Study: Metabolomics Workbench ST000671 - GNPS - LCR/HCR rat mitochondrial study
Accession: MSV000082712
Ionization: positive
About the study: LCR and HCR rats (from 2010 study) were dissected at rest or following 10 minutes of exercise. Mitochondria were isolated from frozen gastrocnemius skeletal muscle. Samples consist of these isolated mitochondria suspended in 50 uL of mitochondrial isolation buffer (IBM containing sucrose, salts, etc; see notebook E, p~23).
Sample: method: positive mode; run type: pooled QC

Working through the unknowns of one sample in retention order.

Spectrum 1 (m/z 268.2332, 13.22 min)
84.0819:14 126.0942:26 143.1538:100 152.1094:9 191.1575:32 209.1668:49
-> Unassigned.

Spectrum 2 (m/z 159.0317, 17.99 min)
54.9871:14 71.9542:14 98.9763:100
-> Likely inorganic or metal-containing ion.

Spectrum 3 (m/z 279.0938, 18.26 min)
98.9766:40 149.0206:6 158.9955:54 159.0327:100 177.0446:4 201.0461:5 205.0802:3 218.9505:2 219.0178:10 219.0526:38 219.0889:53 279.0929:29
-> Likely metal adduct ion.

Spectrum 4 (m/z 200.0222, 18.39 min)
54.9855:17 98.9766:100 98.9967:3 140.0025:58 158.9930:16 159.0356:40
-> Likely calcium adduct ion: CaC6H10NO4+.
